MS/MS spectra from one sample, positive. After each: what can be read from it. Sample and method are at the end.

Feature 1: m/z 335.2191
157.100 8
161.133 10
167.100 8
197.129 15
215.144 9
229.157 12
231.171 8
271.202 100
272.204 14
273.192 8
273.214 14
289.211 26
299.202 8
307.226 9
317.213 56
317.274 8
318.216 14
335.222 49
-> C20H31O4+; most likely C20H30O4 as [M+H]+. No structure assigned. Eluted at 4.9 min.

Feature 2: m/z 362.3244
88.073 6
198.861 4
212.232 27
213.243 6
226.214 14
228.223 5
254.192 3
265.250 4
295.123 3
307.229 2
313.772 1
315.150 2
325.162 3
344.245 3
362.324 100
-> Tentative composition C20H44NO4+. A better scan would help confirm this. Eluted at 4.9 min.

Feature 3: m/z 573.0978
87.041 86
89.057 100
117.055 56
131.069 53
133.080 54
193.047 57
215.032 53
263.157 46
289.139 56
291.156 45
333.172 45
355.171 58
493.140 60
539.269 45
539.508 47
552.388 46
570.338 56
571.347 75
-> Tentative composition C28H22NaO12+. Another ion of the same compound would help confirm this. Much of the strong signal is not assigned to this ion. Eluted at 5.1 min.

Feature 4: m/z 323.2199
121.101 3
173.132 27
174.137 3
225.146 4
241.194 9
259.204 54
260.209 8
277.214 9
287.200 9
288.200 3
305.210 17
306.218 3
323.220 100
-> C19H31O4+; most likely C19H30O4 as [M+H]+. No structure assigned. Confidence 0.76. Eluted at 4.8 min.
Fragment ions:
- 121.101 C9H13+
- 173.132 C13H17+ (loss of C6H14O4)
- 225.146 C13H21O3+ (loss of C6H10O)
- 241.194 C18H25+ (loss of CH6O4)
- 259.204 C18H27O+ (loss of CH2O2 + H2O)
- 277.214 C18H29O2+ (loss of CH2O2)
- 287.200 C19H27O2+ (loss of 2 H2O)
- 305.210 C19H29O3+ (loss of H2O)
- 323.220 precursor

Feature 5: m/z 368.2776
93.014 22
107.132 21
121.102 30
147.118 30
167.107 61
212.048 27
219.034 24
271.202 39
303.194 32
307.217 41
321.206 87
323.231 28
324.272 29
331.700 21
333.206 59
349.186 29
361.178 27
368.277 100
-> Tentative composition C21H38NO4+. A better scan would help confirm this. Much of the strong signal is not assigned to this ion. Eluted at 4.8 min.

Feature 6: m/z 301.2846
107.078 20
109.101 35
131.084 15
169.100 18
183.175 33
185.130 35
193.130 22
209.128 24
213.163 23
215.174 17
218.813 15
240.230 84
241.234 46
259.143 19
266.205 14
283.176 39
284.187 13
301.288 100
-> The ion is C17H37N2O2+. A better scan would help confirm this. Eluted at 4.7 min.

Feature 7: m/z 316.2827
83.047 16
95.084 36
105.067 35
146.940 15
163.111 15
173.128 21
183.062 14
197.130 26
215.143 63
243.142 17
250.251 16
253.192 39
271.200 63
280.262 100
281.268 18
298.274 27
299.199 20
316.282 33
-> Tentative composition C18H38NO3+. A better scan would help confirm this. Much of the strong signal is not assigned to this ion. Eluted at 4.9 min.

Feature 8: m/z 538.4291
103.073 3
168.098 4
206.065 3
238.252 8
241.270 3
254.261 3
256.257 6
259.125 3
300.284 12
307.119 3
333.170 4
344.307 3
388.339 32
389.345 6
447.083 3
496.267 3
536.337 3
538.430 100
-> Tentatively CCCCCCCCCCCCN(CCOCCOCCOCCO)CCOCCOCCOCCO or a related isomer (C28H59NO8, [M+H]+). A better scan would help confirm this. Confidence 0.69. Eluted at 4.9 min.
Structure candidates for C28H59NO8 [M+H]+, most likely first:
- 69% CCCCCCCCCCCCN(CCOCCOCCOCCO)CCOCCOCCOCCO
- 31% not listed
Fragment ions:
- 206.065 C7H12NO6+
- 238.252 C16H32N+
- 388.339 C22H46NO4+ (loss of C6H14O4)
- 389.345 C26H45O2+ (loss of C2H15NO6)
- 538.430 precursor

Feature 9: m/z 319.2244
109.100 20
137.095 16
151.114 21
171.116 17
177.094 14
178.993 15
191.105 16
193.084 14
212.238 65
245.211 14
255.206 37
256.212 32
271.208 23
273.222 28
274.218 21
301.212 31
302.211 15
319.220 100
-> Neutral losses: H2O to 301.212, CH2O2 + H2O to 255.206. Tentative formulas, best first: C15H31N2O5+, score 0.25. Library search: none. Eluted at 4.8 min.

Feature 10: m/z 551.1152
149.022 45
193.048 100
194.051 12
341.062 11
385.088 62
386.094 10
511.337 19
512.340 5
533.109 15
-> C28H23O12+; most likely C28H22O12 as [M+H]+. No structure assigned. Confidence 0.74. Eluted at 5.0 min.
Structure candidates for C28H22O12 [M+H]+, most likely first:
- 43% O=C(O)c1ccc(C(=O)OCCOC(=O)c2ccc(C(=O)OCCOC(=O)c3ccc(C(=O)O)cc3)cc2)cc1
- 57% not listed
Fragment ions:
- 149.022 C8H5O3+
- 193.048 C10H9O4+
- 533.109 C28H21O11+ (loss of H2O)

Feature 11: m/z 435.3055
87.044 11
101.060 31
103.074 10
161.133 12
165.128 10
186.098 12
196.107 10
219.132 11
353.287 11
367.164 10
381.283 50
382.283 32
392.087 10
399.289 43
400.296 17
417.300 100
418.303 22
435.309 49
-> Tentative composition C26H43O5+. A better scan would help confirm this. Confidence 0.90. Eluted at 5.1 min.
Fragment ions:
- 87.044 C4H7O2+
- 101.060 C5H9O2+
- 103.074 C5H11O2+
- 161.133 C12H17+
- 165.128 C11H17O+
- 353.287 C25H37O+ (loss of CH6O4)
- 399.289 C26H39O3+ (loss of 2 H2O)
- 417.300 C26H41O4+ (loss of H2O)
- 435.309 precursor

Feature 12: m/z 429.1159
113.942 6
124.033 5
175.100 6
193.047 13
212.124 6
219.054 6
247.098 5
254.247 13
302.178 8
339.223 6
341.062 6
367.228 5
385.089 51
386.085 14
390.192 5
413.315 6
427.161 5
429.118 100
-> Tentative composition C20H22NaO9+. Eluted at 5.1 min.

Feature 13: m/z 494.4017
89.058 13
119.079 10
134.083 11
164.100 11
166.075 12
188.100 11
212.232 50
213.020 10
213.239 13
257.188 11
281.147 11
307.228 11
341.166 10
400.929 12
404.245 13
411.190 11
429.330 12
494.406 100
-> Tentative composition C26H56NO7+. A better scan would help confirm this. Eluted at 5.0 min.

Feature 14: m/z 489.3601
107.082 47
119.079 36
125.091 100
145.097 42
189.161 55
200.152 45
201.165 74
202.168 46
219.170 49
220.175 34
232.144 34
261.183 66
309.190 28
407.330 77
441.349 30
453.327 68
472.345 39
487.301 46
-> Tentative composition C30H49O5+. A better scan would help confirm this. Much of the strong signal is not assigned to this ion. Eluted at 5.0 min.

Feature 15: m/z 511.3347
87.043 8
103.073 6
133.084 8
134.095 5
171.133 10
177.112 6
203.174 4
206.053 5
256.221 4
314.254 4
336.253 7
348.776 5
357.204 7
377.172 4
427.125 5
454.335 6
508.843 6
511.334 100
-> Tentative composition C30H48NaO5+. Another ion of the same compound would help confirm this. Eluted at 5.0 min.

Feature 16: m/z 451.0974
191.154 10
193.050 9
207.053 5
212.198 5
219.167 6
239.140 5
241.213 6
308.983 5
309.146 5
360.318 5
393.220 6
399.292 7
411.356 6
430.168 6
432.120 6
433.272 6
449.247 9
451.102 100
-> Tentative composition C22H20NaO9+. Another ion of the same compound would help confirm this. Eluted at 5.1 min.

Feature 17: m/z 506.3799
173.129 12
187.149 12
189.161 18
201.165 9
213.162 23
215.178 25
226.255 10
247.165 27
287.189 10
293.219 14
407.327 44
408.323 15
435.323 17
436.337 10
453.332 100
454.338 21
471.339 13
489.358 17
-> Tentative composition C30H52NO5+. A better scan would help confirm this. Confidence 0.83. Eluted at 5.0 min.
Structure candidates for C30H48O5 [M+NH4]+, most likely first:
- 18% Asiatic Acid, CC1CCC2(C(=O)O)CCC3(C)C(=CCC4C5(C)CC(O)C(O)C(C)(CO)C5CCC43C)C2C1C
- 6% CC1(CO)CCC2(C(=O)OO)CCC3(C)C(=CCC4C5(C)CCC(O)C(C)(C)C5CCC43C)C2C1
- 76% not listed
Fragment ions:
- 187.149 C14H19+
- 201.165 C15H21+
- 213.162 C16H21+
- 215.178 C16H23+
- 226.255 C15H32N+
- 407.327 C29H43O+ (loss of CH9NO4)
- 408.323 C28H42NO+ (loss of C2H10O4)
- 435.323 C30H43O2+ (loss of H9NO3)
- 436.337 C26H46NO4+ (loss of C4H6O)
- 453.332 C30H45O3+ (loss of 2 H2O + NH3)
- 489.358 C30H49O5+ (loss of NH3)

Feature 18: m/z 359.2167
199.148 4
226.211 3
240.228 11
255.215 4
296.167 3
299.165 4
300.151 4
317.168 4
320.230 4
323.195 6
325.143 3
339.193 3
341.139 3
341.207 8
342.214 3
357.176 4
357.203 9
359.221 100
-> The ion is C20H32NaO4+. Another ion of the same compound would help confirm this. Eluted at 4.8 min.

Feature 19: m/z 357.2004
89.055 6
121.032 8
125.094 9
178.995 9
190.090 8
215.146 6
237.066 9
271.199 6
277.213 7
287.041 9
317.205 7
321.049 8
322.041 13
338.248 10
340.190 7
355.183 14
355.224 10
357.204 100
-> Tentative composition C20H30NaO4+. A better scan would help confirm this. Eluted at 5.0 min.

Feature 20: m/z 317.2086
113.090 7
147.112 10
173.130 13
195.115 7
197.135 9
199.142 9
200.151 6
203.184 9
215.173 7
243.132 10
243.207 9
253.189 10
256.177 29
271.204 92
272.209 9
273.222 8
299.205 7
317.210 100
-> Tentative composition C20H29O3+. Confidence 0.71. Eluted at 5.0 min.
Fragment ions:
- 271.204 C19H27O+ (loss of CH2O2)
- 273.222 C19H29O+ (loss of CO2)
- 317.210 precursor

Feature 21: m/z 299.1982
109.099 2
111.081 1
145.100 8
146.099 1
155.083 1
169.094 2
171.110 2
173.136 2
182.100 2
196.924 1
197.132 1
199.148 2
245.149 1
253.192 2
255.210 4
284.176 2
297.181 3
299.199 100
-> Tentative composition C20H27O2+. Eluted at 5.0 min.

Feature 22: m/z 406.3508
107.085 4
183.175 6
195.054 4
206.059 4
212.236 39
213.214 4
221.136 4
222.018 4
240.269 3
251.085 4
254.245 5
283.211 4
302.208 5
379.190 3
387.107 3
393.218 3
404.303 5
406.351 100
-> C22H48NO5+; most likely C22H47NO5 as [M+H]+. No structure assigned. A better scan would help confirm this. Confidence 0.84. Eluted at 5.0 min.
Structure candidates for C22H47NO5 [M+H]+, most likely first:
- 19% CCCCCCCCCCCCNCCOCCOCCOCCOCCO (in silico)
- 81% not listed
Fragment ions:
- 107.085 C8H11+
- 183.175 C12H23O+
- 212.236 C14H30N+ (loss of C8H18O5)
- 240.269 C16H34N+ (loss of C6H14O5)
- 406.351 precursor

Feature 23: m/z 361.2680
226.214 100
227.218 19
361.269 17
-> C18H37N2O5+; most likely C18H36N2O5 as [M+H]+. No structure assigned. Confidence 0.72. Eluted at 4.9 min.
Structure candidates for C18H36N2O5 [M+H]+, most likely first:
- 45% CCCCCCCCCCCC(=O)NCCN(CC(=O)O)C(O)CO
- 4% CCCCCCCCCCCC(=O)NCC[N+]([O-])(CCO)CC(=O)O (in silico)
- 51% not listed
Fragment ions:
- 226.214 C14H28NO+ (loss of C4H9NO4)
- 361.269 precursor

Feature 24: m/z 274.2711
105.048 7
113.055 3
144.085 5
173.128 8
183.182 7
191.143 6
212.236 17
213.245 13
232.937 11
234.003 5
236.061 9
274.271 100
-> Tentative composition C16H36NO2+. A better scan would help confirm this. Eluted at 4.8 min.

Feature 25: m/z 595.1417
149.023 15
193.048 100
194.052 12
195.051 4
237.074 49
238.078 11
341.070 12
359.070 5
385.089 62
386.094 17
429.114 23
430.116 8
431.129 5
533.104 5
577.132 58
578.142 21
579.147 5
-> Tentatively O=C(O)c1ccc(C(=O)OCCOC(=O)c2ccc(C(=O)OCCOC(=O)c3ccc(C(=O)OCCO)cc3)cc2)cc1 (C30H26O13, [M+H]+). Confidence 0.60. Eluted at 5.1 min.
Structure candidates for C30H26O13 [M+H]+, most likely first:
- 60% O=C(O)c1ccc(C(=O)OCCOC(=O)c2ccc(C(=O)OCCOC(=O)c3ccc(C(=O)OCCO)cc3)cc2)cc1
- 40% not listed
Fragment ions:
- 149.023 C8H5O3+
- 193.048 C10H9O4+
- 237.074 C12H13O5+
- 341.070 C11H17O12+
- 533.104 C28H21O11+ (loss of C2H6O2)
- 577.132 C30H25O12+ (loss of H2O)

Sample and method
Organism: Homo sapiens
Acquired on: maXis
Preparation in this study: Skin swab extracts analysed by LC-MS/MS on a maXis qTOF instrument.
Study design: Skin swab extracts from human subjects, including lesions, were analysed by LC-MS/MS for untargeted metabolomics. Swabs were arranged on two plates, with blanks, pooled QCs, saline and lotion controls.
Material: skin swab extract
Data set: skin swabs
Accession: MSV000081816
